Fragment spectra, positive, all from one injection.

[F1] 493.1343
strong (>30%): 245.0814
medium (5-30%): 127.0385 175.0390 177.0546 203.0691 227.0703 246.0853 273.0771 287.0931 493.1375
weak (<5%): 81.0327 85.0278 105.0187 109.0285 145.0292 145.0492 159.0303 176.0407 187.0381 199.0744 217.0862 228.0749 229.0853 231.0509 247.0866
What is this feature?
Composition C23H25O12+; not identified further. tR 171 s.

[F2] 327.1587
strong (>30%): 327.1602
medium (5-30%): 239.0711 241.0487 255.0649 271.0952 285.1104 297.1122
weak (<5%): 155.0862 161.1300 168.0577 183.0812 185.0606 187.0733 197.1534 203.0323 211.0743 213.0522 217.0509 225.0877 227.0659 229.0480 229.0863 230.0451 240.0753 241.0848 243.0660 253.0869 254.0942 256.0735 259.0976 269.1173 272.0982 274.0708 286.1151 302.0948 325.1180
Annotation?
Neutral losses: C3H6 to 285.1104, C4H8 to 271.0952. Formula: undetermined. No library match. tR 181 s.

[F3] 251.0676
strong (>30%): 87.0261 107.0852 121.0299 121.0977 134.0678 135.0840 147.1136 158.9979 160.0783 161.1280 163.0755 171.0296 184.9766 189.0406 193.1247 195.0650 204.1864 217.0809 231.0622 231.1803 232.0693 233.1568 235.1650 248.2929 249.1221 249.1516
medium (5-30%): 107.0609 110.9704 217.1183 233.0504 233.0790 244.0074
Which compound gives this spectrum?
Low-mass fragments fit 107.0852 C8H11+. Formula: undetermined. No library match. tR 176 s.

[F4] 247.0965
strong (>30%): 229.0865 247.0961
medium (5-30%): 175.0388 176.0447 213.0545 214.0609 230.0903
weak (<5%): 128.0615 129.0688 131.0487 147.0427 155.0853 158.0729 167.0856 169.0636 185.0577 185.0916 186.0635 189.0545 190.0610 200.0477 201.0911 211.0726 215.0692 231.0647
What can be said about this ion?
[M+H]+ of C14H14O4; best candidate, uncertain: Marmesin, CC(C)(O)C1Cc2cc3ccc(=O)oc3cc2O1. tR 187 s.

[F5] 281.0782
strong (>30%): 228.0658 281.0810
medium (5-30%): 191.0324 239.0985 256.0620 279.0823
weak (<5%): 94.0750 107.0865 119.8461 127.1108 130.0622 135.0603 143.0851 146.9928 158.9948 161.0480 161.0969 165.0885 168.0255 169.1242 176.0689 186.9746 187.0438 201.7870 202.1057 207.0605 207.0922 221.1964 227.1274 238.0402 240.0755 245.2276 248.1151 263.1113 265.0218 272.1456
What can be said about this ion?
Ion formula probably C15H14NaO4+. A better scan would help confirm this. Some main peaks are unassigned, so the spectrum may be mixed. tR 175 s.

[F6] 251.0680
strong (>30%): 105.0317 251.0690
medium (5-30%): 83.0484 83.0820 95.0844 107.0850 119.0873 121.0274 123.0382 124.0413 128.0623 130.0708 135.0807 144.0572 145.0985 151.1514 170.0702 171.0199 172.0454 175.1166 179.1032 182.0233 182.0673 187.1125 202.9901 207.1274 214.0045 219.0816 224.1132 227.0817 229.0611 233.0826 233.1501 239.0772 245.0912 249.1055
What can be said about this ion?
Low-mass fragments fit 170.0702 C10H8N3+, 107.0850 C8H11+, 95.0844 C7H11+. Formula: undetermined. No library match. tR 181 s.

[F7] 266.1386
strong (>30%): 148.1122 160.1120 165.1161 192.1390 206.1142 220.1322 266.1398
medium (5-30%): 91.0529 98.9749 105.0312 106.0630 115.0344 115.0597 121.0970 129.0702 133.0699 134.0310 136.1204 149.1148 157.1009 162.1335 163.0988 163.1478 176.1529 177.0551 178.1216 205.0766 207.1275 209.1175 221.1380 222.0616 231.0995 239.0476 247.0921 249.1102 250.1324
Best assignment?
Neutral losses: CH2O2 to 220.1322, C2H2O3 to 192.1390. Formula candidates: C14H20NO4+, score 0.88. Under C14H20NO4+: fragment formulas: 249.1102 C14H17O4+, 231.0995 C14H15O3+, 220.1322 C13H18NO2+, 209.1175 C12H17O3+, 178.1216 C11H16NO+, 163.1478 C12H19+, 160.1120 C11H14N+, 157.1009 C12H13+, 148.1122 C10H14N+, 129.0702 C10H9+, 91.0529 C7H7+. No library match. tR 178 s.

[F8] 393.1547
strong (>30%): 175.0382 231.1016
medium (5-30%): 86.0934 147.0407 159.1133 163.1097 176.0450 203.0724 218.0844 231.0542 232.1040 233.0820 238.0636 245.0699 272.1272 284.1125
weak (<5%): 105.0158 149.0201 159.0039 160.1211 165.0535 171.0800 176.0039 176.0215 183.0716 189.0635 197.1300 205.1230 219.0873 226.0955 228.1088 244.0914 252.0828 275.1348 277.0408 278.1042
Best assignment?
Ion C20H25O8+, likely [M+H]+ of C20H24O8; structure open. A better scan would help confirm this. Estimated probability 0.75. tR 171 s.
Peak assignments: m/z 231.1016 C14H15O3+; m/z 175.0382 C10H7O3+; m/z 165.0535 C9H9O3+
Ranked candidates for C20H24O8 [M+H]+: CC(C)=CCc1cc2ccc(=O)oc2cc1OC1OC(CO)C(O)C(O)C1O (0.04); CC(C)=CCc1ccc2oc(=O)c(OC3OC(CO)C(O)C(O)C3O)cc2c1 (0.03); C=C(C)CCc1ccc2oc(=O)c(OC3OC(CO)C(O)C(O)C3O)cc2c1 (0.03); CC(C)=CCc1cccc2cc(OC3OC(CO)C(O)C(O)C3O)c(=O)oc12 (0.03); other (0.87)

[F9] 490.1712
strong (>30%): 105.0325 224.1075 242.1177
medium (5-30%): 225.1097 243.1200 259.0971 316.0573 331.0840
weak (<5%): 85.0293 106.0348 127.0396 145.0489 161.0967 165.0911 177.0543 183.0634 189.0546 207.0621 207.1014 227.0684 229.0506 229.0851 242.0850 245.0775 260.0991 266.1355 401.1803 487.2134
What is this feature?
Ion formula probably C24H28NO10+. tR 177 s.

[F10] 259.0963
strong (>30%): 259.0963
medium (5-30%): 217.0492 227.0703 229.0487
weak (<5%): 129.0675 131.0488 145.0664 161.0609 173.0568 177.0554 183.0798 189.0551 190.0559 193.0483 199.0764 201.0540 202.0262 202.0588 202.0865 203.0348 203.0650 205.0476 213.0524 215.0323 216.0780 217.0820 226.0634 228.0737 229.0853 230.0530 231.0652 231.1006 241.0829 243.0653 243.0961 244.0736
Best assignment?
Ion formula probably C15H15O4+. This ion alone may not settle the call. Estimated probability 0.87. tR 188 s.
Peak assignments: m/z 259.0963 precursor; m/z 243.0653 C14H11O4+; m/z 231.1006 C14H15O3+; m/z 231.0652 C13H11O4+; m/z 229.0853 C14H13O3+; m/z 229.0487 C13H9O4+; m/z 227.0703 C14H11O3+; m/z 217.0492 C12H9O4+; m/z 215.0323 C12H7O4+; m/z 201.0540 C12H9O3+

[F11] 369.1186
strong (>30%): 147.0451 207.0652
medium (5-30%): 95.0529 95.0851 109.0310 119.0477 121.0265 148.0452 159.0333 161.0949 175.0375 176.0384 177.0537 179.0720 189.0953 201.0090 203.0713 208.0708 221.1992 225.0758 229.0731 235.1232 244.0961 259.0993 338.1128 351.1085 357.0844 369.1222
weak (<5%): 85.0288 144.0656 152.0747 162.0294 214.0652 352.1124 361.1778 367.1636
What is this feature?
Ion C17H21O9+, likely [M+H]+ of C17H20O9; structure open. Estimated probability 0.84. tR 174 s.
Peak assignments: m/z 225.0758 C11H13O5+; m/z 207.0652 C11H11O4+; m/z 177.0537 C10H9O3+; m/z 175.0375 C10H7O3+; m/z 161.0949 C11H13O+; m/z 95.0851 C7H11+; m/z 85.0288 C4H5O2+

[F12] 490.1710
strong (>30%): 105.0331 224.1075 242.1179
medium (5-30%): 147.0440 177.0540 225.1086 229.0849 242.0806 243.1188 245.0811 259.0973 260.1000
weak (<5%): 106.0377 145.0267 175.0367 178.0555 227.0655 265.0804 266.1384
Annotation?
Ion formula probably C24H28NO10+. Estimated probability 0.77. tR 175 s.
Peak assignments: m/z 259.0973 C18H13NO+•; m/z 245.0811 C14H13O4+; m/z 242.1179 C15H16NO2+; m/z 242.0806 C14H12NO3+; m/z 229.0849 C14H13O3+; m/z 177.0540 C10H9O3+; m/z 147.0440 C9H7O2+; m/z 105.0331 C7H5O+

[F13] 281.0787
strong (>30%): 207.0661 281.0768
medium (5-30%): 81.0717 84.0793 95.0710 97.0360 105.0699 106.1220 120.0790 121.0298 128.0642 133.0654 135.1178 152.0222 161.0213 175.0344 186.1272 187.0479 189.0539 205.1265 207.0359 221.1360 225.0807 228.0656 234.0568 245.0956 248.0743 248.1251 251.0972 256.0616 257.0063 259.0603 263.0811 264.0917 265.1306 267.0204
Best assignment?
Low-mass fragments fit 105.0699 C8H9+. Formula: undetermined. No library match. tR 180 s.

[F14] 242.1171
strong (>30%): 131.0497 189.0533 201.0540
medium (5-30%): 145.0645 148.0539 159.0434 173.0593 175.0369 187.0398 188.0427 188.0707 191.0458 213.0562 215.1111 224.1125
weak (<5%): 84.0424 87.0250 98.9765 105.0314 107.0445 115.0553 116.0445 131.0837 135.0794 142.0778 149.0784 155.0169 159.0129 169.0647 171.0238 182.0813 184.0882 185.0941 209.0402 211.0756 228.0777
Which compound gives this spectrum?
Composition C15H16NO2+; not identified further. May be an in-source fragment. Some main peaks are unassigned, so the spectrum may be mixed. tR 186 s.

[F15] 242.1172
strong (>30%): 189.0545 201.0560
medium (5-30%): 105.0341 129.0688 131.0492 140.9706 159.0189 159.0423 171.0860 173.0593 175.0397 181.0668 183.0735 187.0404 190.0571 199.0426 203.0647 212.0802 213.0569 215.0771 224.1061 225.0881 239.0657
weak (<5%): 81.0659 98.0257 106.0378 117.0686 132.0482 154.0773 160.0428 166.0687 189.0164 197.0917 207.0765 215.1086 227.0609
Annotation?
Composition C15H16NO2+; not identified further. A better scan would help confirm this. Some main peaks are unassigned, so the spectrum may be mixed. tR 184 s.

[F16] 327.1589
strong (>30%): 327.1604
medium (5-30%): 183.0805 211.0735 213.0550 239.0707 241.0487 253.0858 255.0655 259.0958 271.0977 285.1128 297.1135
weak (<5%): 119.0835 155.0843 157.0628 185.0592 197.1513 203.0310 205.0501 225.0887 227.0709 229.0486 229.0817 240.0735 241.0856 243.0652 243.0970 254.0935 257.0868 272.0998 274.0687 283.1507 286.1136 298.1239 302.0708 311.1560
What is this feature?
Neutral losses: C5H8 to 259.0958. Low-mass fragments fit 155.0843 C12H11+. Formula: undetermined. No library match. tR 183 s.

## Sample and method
Organism or sample type: Citrus sinensis
Mass spectrometer: maXis 4G
Preparation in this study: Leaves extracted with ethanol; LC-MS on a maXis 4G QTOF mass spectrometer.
Extract: ethanol
Material: leaf
Method: maXis 4G LC-MS
Dataset: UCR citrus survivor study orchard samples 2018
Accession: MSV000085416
